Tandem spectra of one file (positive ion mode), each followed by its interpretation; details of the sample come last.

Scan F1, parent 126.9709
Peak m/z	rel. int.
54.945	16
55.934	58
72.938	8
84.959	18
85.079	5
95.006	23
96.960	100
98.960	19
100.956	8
Reads as inorganic or metal-containing ion. (p = 0.80). RT = 0.1 min

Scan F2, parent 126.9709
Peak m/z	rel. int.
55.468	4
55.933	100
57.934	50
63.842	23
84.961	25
Ion formula probably C3H5Cl2O+. This scan alone may not settle the call. Much of the strong signal is not assigned to this ion. RT = 0.1 min

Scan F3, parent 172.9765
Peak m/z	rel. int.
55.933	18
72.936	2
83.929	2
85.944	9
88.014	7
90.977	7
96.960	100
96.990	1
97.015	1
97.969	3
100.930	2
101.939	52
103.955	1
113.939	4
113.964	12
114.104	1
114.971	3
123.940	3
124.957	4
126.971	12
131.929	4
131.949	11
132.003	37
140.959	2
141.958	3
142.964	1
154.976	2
Reads as inorganic or metal-containing ion. (p = 0.80). RT = 0.1 min

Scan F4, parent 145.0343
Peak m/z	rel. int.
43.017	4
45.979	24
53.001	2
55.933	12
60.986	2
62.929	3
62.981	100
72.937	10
Reads as inorganic or metal-containing ion. (p = 0.80). RT = 0.2 min

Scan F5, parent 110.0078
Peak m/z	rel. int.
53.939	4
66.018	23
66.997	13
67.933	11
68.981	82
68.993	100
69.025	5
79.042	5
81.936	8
Ion formula probably CH4NO5+. Much of the strong signal is not assigned to this ion. RT = 0.2 min

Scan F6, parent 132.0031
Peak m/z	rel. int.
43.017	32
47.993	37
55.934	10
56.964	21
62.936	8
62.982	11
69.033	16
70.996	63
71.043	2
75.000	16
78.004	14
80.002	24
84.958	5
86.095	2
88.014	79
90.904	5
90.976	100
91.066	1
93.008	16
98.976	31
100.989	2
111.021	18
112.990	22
Reads as inorganic or metal-containing ion. This scan alone may not settle the call. (p = 0.78). RT = 0.3 min

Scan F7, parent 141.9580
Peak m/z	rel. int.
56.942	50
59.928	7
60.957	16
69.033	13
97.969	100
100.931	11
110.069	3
Reads as inorganic or metal-containing ion. (p = 0.80). RT = 0.3 min

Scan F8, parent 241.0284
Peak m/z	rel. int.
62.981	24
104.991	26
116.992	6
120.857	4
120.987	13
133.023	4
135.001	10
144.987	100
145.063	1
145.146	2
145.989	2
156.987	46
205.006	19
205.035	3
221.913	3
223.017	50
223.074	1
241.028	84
Neutral losses: H2O to 223.017, 2 H2O to 205.006. Formula: undetermined. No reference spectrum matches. RT = 0.3 min

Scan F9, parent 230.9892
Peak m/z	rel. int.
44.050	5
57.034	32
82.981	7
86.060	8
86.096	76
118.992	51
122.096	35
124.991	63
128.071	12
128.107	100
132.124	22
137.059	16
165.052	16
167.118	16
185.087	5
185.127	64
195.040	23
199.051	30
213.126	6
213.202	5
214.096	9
Formula: undetermined. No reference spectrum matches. RT = 0.4 min

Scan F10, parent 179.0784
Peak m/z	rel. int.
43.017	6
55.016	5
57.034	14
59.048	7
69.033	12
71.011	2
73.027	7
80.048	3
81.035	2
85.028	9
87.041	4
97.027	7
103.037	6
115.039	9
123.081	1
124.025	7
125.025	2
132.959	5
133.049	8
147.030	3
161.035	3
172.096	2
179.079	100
Likely formula C7H12N2O2 ([M+Na]+, ion C7H12N2NaO2+). This ion alone may not settle the call. (p = 0.72). RT = 0.5 min.
Fragment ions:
- 43.017 C2H3O+ (loss of C5H9N2NaO)
- 57.034 C3H5O+ (loss of C4H7N2NaO)
- 59.048 C3H7O+ (loss of C4H5N2NaO)
- 69.033 C4H5O+ (loss of C3H7N2NaO)
- 73.027 C3H5O2+ (loss of C4H7N2Na)
- 81.035 C5H5O+ (loss of C2H7N2NaO)
- 85.028 C4H5O2+ (loss of C3H7N2Na)
- 179.079 C7H12N2NaO2+ precursor

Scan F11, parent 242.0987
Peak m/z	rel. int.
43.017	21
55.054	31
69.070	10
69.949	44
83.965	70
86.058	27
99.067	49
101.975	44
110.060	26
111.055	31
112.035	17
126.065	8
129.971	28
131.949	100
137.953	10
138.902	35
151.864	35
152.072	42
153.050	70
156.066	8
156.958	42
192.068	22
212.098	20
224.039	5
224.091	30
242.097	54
Ion formula C9H17NNaO5+; adduct and structure open. This ion alone may not settle the call. Much of the strong signal is not assigned to this ion. RT = 0.5 min

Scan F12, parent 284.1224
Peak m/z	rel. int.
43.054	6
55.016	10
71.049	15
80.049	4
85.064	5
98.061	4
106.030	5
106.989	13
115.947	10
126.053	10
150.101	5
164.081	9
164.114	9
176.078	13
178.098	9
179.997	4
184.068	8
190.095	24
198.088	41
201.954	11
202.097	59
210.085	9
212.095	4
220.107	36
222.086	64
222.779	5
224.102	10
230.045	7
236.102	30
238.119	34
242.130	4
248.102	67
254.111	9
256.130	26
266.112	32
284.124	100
Likely formula C12H17N3O5 ([M+H]+, ion C12H18N3O5+). (p = 0.72). RT = 0.5 min.
Fragment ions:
- 43.054 C3H7+
- 71.049 C4H7O+
- 80.049 C5H6N+
- 85.064 C5H9O+ (loss of C7H9N3O4)
- 98.061 C5H8NO+ (loss of C7H10N2O4)
- 106.030 C6H4NO+ (loss of C6H14N2O4)
- 126.053 C6H8NO2+ (loss of C6H10N2O3)
- 150.101 C8H12N3+ (loss of C4H6O5)
- 164.081 C8H10N3O+ (loss of C4H8O4)
- 178.098 C9H12N3O+ (loss of C3H6O4)
- 190.095 C10H12N3O+ (loss of C2H6O4)
- 198.088 C8H12N3O3+ (loss of C4H6O2)
- 202.097 C11H12N3O+ (loss of CH6O4)
- 210.085 C9H12N3O3+ (loss of C3H6O2)
- 220.107 C11H14N3O2+ (loss of CH2O2 + H2O)
- 222.086 C10H12N3O3+ (loss of C2H6O2)
- 224.102 C10H14N3O3+ (loss of C2H4O2)
- 236.102 C11H14N3O3+ (loss of CH4O2)
- 238.119 C11H16N3O3+ (loss of CH2O2)
- 248.102 C12H14N3O3+ (loss of 2 H2O)
- 254.111 C11H16N3O4+ (loss of CH2O)
- 256.130 C11H18N3O4+ (loss of CO)
- 266.112 C12H16N3O4+ (loss of H2O)
- 284.124 C12H18N3O5+ precursor

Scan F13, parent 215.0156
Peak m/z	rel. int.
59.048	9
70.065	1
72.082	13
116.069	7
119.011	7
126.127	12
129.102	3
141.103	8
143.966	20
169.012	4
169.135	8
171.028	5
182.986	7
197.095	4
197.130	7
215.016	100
Fragments with one fitting formula: 59.048 C3H7O+. Formula: undetermined. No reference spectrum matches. RT = 0.6 min

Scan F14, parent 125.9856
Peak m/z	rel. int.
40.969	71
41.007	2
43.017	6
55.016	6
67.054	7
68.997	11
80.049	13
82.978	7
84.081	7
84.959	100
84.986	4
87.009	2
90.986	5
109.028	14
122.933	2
Reads as inorganic or metal-containing ion. This scan alone may not settle the call. (p = 0.78). RT = 0.8 min

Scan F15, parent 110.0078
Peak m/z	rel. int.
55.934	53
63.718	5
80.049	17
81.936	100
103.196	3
Reads as inorganic or metal-containing ion. (p = 0.80). RT = 0.8 min

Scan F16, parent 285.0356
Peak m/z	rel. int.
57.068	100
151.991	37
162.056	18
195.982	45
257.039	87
Ion formula C13H10NaO6+; adduct and structure open. This ion alone may not settle the call. Much of the strong signal is not assigned to this ion. RT = 1.0 min

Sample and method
Organism: Penicillium atrosanguineum
Mass spectrometer: 6545 Q-TOF LC/MS
Study design: Wild type Penicillium species were grown on different media to find what triggers production of the pigment phoenicin. Runs cover several media for P. atrosanguineum, and CY30 versus CY90 media for four species.
Strain: 34669
Time: 11 days
Medium: PDB Difco
Extract: methanol 1:1
Genotype: wild type
Project: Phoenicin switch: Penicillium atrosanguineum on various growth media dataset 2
Keywords: Penicillium, phoenicin
